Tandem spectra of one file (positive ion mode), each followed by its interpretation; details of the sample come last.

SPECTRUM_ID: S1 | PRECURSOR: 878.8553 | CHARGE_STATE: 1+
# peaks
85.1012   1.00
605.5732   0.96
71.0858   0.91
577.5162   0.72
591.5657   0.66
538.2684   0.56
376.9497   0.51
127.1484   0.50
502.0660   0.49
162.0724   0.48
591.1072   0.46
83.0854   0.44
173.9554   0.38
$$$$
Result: Tentative composition C56H112NO5+.

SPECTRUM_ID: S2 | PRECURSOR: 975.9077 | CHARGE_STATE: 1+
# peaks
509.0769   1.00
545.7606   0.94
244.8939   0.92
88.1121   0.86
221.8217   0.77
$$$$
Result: The ion is C61H119N2O6+. This ion alone may not settle the call.

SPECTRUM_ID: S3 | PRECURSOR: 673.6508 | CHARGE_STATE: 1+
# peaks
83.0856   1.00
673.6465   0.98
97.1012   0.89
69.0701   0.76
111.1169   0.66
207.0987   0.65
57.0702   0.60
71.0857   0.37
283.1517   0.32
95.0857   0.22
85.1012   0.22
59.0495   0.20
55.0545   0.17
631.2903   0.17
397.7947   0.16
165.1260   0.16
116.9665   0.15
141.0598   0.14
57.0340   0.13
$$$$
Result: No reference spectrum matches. Candidate ion formulas, none certain: C45H85O3+ 0.75. Top candidate: [M+H]+ of C45H84O3. If C45H85O3+: assigned ions: 111.1169 C8H15+, 97.1012 C7H13+, 95.0857 C7H11+, 85.1012 C6H13+, 83.0856 C6H11+, 71.0857 C5H11+, 69.0701 C5H9+, 59.0495 C3H7O+, 57.0702 C4H9+, 57.0340 C3H5O+, 55.0545 C4H7+.

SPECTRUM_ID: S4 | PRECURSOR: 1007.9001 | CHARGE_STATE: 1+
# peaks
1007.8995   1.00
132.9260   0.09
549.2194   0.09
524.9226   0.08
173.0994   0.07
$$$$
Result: Tentative composition C64H120NaO6+. This ion alone may not settle the call.

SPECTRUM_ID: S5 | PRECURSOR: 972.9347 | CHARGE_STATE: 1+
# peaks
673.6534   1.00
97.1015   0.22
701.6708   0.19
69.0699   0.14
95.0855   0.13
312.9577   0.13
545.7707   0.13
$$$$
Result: Tentative composition C63H122NO5+.

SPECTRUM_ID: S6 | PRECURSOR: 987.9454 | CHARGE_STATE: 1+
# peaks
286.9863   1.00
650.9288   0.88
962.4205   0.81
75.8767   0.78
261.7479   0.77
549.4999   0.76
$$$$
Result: The ion is C63H123N2O5+. This ion alone may not settle the call. Some main peaks are unassigned, so the spectrum may be mixed.

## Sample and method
Organism: Homo sapiens
Mass spectrometer: Thermo Q Exactive Orbitrap
This injection: strain: 22Rv1; genotype: wild type control; extract: butanol-methanol 1:1; material: prostate cancer cells; chromatography: Reversed phase; Acquity CSH C18 (100 x 2.1mm, 1.7um); condition: 22rv1_CTL
Title: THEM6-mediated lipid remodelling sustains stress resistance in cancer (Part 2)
